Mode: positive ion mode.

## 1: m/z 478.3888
88.0751 4 C4H10NO+
88.1119 100 C5H14N+
149.0222 10 C8H5O3+
391.2817 16 C24H39O4+ loss of C5H13N
436.3375 17 C26H46NO4+ loss of C3H6
478.3867 39 C29H52NO4+ (precursor)
Call: Tentative composition C29H52NO4+. Confidence 0.83. tR 221 s.

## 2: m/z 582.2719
215.1381 5
279.1122 5
425.3227 19
453.1230 5 C21H27O7P2+
478.3555 4
478.3879 22
509.1857 26 C25H35O7P2+ loss of C4H11N
565.2440 100 C29H43O7P2+ loss of NH3
582.2746 8 C29H46NO7P2+ (precursor)
Call: Tentative composition C29H46NO7P2+. Confidence 0.59. tR 211 s.

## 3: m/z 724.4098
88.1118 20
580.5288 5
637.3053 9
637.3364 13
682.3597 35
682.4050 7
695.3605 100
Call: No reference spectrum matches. Formula: undetermined. Mass differences fit C3H6 to 682.3597. Low-mass fragments fit 88.1118 C5H14N+. tR 209 s.

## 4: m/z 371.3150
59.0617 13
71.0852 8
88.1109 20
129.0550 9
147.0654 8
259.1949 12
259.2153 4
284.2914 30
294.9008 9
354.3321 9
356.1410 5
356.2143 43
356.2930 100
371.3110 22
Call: Composition C22H43O4+; not identified further. A better scan would help confirm this. tR 210 s.

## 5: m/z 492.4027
102.1273 100 C6H16N+
251.0459 5
307.1071 10
363.1693 16
413.2656 37
419.2321 9
475.2969 31
490.3873 11
492.4037 27 C30H54NO4+ (precursor)
Call: Tentative composition C30H54NO4+. A better scan would help confirm this. Confidence 0.78. tR 216 s.

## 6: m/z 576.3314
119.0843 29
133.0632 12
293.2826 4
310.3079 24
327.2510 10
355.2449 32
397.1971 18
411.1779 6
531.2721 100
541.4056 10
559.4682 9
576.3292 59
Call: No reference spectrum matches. Tentative formulas, best first: C35H46NO6+ (82% of fragment height); C28H51NO9P+ (82% of fragment height). Mass differences fit C2H7N to 531.2721. tR 218 s.

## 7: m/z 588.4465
215.1427 8 C15H19O+
223.0481 12
227.1262 26 C12H19O4+
279.1141 13
371.2429 18 C20H35O6+
383.3122 37 C23H43O4+
399.2713 55 C22H39O6+
425.3180 11
427.3019 42 C24H43O6+
453.1187 7
478.3834 6
509.1840 41
553.4077 41 C32H57O7+ loss of H2O + NH3
565.2457 100
571.4197 17 C32H59O8+ loss of NH3
582.2831 7
582.4248 7
588.4467 69 C32H62NO8+ (precursor)
Call: Composition C32H62NO8+; not identified further. A better scan would help confirm this. Confidence 0.95. tR 211 s.

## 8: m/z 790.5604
184.0715 19 C5H15NO4P+
391.2855 1
400.3569 1 C27H46NO+
436.3420 1 C26H46NO4+
478.3519 2 C28H48NO5+
478.3853 11 C29H52NO4+
690.4723 2 C36H69NO9P+
772.5449 9 C42H79NO9P+ loss of H2O
790.5541 100 C42H81NO10P+ (precursor)
Call: Tentative composition C42H81NO10P+. Confidence 0.90. tR 222 s.

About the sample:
Species: Mus musculus
Material: plasma
Time: 10 months
Treatment: maternal Western diet plus BPA
Project: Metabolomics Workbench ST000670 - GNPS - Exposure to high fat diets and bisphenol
